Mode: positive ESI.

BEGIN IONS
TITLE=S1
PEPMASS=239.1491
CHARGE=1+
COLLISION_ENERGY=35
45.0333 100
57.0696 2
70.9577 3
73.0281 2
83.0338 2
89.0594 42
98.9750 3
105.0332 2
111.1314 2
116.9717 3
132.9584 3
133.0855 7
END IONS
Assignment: Likely pentaethylene glycol, OCCOCCOCCOCCOCCO or a close isomer (C10H22O6, [M+H]+). Likely class: Organooxygen compounds. RT 11.3 min.
Annotated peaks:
- 133.0855 = C6H13O3+
- 89.0594 = C4H9O2+
- 45.0333 = C2H5O+
Candidates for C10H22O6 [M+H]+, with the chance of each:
- 48% pentaethylene glycol, OCCOCCOCCOCCOCCO
- 52% other

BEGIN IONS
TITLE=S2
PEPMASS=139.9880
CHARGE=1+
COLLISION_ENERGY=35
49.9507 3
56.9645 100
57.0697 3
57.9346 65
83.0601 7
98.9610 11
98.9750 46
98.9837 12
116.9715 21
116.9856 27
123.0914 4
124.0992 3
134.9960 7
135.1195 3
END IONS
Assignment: Reads as inorganic or metal-containing ion. The spectrum may be mixed. RT 11.3 min.

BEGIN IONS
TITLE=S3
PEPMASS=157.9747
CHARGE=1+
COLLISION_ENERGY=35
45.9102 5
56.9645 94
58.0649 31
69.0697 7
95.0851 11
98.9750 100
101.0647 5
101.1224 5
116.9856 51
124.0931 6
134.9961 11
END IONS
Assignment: Reads as inorganic or metal-containing ion. The spectrum may be mixed. RT 11.4 min.

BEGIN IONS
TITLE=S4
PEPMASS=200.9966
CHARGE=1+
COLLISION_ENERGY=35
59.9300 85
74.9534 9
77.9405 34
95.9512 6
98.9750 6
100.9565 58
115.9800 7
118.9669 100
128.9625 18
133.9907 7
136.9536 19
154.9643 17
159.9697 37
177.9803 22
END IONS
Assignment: Reads as inorganic or metal-containing ion. RT 11.4 min.

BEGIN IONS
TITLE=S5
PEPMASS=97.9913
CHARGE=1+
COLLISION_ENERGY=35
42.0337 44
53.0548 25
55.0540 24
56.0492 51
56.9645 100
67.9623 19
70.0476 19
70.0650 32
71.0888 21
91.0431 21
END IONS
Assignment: No formula scored well. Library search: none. RT 11.3 min.

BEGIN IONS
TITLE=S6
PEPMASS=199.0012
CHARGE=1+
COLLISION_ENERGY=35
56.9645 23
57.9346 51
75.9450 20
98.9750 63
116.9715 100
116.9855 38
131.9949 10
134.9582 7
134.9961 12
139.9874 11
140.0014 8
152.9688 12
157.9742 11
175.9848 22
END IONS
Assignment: Reads as inorganic or metal-containing ion. RT 11.3 min.

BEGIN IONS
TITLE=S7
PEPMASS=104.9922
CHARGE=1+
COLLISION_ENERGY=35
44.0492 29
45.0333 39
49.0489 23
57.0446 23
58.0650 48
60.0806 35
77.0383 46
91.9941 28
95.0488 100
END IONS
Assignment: No formula scored well. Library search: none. RT 11.3 min.

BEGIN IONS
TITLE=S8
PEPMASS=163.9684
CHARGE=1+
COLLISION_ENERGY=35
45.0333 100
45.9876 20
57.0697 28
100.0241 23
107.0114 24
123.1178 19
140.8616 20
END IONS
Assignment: No formula scored well. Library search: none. RT 11.3 min.

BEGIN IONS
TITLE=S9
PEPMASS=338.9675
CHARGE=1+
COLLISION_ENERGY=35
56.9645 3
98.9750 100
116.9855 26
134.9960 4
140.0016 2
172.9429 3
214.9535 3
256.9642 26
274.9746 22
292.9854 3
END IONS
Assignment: Reads as inorganic or metal-containing ion. RT 11.3 min.

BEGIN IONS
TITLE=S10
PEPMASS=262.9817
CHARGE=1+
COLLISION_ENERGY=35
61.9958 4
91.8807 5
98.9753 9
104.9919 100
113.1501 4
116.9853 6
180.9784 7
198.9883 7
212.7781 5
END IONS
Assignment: Reads as inorganic or metal-containing ion. This scan alone may not settle the call. RT 11.3 min.

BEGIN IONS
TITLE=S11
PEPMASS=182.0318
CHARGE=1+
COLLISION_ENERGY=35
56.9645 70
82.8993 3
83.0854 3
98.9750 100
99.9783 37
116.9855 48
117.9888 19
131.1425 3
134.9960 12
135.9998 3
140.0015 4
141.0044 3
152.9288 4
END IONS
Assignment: Reads as inorganic or metal-containing ion. RT 11.3 min.

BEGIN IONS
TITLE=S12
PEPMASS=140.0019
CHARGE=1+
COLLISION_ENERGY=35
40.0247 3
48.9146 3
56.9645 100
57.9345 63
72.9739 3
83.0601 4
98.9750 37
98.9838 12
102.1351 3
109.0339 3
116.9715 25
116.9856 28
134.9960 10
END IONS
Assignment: Reads as inorganic or metal-containing ion. RT 11.3 min.

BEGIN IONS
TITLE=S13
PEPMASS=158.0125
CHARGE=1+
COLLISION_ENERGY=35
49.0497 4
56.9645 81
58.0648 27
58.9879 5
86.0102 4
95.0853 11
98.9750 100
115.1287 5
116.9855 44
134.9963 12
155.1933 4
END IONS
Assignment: Reads as inorganic or metal-containing ion. RT 11.3 min.

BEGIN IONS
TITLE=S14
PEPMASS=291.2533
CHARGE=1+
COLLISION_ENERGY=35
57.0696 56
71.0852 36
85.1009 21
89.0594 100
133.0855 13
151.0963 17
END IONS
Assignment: Likely 2-[2-(2-decoxyethoxy)ethoxy]ethanol, CCCCCCCCCCOCCOCCOCCO or a close isomer (C16H34O4, [M+H]+). RT 11.3 min.
Annotated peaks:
- 151.0963 = C6H15O4+
- 85.1009 = C6H13+
- 71.0852 = C5H11+
- 57.0696 = C4H9+
Candidates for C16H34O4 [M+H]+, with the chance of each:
- 73% 2-[2-(2-decoxyethoxy)ethoxy]ethanol, CCCCCCCCCCOCCOCCOCCO
- 27% other

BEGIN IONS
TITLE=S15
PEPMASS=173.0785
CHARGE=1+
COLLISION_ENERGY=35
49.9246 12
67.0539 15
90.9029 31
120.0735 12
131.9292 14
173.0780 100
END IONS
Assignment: Ion formula probably C6H14NaO4+. This scan alone may not settle the call. RT 11.4 min.

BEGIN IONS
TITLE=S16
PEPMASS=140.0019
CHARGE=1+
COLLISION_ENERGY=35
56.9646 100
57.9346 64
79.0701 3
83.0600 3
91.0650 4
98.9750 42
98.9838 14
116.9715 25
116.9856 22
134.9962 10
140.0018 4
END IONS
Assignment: Reads as inorganic or metal-containing ion. RT 11.4 min.

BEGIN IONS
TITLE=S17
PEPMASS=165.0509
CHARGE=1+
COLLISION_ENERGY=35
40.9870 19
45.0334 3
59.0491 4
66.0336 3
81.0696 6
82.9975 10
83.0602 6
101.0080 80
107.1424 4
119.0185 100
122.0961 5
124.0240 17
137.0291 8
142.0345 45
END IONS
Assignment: Probably not a sample metabolite as such: magnesium adduct ion, MgC6H9N2O2+. RT 11.3 min.

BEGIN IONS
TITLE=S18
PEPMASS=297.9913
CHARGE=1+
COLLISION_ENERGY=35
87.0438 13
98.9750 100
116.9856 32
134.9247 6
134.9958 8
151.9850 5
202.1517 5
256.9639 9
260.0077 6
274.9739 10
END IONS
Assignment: Reads as inorganic or metal-containing ion. RT 11.3 min.

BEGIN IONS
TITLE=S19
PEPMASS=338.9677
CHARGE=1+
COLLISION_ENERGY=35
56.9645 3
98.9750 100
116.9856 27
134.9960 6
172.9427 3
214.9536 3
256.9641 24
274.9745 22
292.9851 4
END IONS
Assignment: Reads as inorganic or metal-containing ion. RT 11.4 min.

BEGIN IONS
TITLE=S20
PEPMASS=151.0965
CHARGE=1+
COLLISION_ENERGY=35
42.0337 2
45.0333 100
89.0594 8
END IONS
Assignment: [M+H]+ of C6H14O4, probably Triethylene glycol, OCCOCCOCCO. Likely class: Organooxygen compounds. RT 11.3 min.
Annotated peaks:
- 89.0594 = C4H9O2+ (C2H6O2 lost)
- 45.0333 = C2H5O+
Candidates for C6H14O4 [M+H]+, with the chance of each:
- 77% Triethylene glycol, OCCOCCOCCO
- 23% other

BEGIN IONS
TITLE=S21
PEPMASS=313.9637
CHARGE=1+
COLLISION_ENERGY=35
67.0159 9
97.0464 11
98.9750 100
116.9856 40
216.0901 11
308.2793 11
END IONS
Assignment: Reads as inorganic or metal-containing ion. This scan alone may not settle the call. RT 11.4 min.

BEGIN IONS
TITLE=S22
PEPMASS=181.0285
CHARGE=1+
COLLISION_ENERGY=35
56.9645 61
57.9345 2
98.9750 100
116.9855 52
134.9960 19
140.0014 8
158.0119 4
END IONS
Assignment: Reads as inorganic or metal-containing ion. RT 11.3 min.

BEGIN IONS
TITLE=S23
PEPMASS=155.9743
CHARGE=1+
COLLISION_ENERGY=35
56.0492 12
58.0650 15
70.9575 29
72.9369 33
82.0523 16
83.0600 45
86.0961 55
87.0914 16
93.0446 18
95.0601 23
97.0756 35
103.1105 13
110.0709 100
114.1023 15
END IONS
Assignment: No formula scored well. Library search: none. RT 11.4 min.

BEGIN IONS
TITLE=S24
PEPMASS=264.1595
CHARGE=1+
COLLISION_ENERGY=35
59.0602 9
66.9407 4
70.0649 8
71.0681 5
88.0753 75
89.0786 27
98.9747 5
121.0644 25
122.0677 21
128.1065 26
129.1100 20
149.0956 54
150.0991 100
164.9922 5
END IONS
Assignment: C15H22NO3+; most likely C15H21NO3 as [M+H]+. No structure assigned. RT 11.3 min.
Annotated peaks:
- 149.0956 = C10H13O+
- 128.1065 = C7H14NO+
- 121.0644 = C8H9O+
- 88.0753 = C4H10NO+
- 70.0649 = C4H8N+
Candidates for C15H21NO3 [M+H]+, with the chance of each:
- 27% 1-(4-methoxyphenyl)-2-methyl-2-morpholin-4-ylpropan-1-one, COc1ccc(C(=O)C(C)(C)N2CCOCC2)cc1
- 5% 1-(3-methoxyphenyl)-2-methyl-2-morpholin-4-ylpropan-1-one, COc1cccc(C(=O)C(C)(C)N2CCOCC2)c1
- 4% 2-(4-methoxyphenyl)-2-methyl-1-morpholin-4-ylpropan-1-one, COc1ccc(C(C)(C)C(=O)N2CCOCC2)cc1
- 64% other

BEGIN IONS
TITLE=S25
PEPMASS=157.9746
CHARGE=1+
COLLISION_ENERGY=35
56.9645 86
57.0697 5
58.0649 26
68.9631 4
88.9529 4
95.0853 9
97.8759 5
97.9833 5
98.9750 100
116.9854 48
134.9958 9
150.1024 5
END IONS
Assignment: Reads as inorganic or metal-containing ion. The spectrum may be mixed. RT 11.3 min.

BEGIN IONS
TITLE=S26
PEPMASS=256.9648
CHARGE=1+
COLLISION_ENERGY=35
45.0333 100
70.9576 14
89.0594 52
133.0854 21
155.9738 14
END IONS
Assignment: Low-mass fragments fit 45.0333 C2H5O+. No formula scored well. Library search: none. RT 11.3 min.

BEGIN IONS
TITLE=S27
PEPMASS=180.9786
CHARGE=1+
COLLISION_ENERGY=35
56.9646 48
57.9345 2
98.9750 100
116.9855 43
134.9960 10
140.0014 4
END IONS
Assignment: Reads as inorganic or metal-containing ion. The spectrum may be mixed. RT 11.3 min.

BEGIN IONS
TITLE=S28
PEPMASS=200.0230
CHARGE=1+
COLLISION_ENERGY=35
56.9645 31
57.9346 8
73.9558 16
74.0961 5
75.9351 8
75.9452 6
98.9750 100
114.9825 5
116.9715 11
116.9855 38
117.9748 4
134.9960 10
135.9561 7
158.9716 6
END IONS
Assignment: Reads as inorganic or metal-containing ion. RT 11.3 min.

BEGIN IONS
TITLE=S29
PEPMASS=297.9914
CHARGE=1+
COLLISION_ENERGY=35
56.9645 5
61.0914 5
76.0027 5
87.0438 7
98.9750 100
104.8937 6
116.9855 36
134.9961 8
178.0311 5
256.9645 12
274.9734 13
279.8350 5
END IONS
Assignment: Reads as inorganic or metal-containing ion. RT 11.4 min.

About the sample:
Source: Homo sapiens
Mass spectrometer: Thermo Orbitrap Fusion Lumos Tribrid
Sample metadata: clinical group: leukemia, long-term responder to CD19 CAR T therapy; method: HILIC positive; time: day 28 after CAR T infusion; material: bone marrow serum; treatment: CD19 CAR T cell therapy; outcome: Long-term responders
Study: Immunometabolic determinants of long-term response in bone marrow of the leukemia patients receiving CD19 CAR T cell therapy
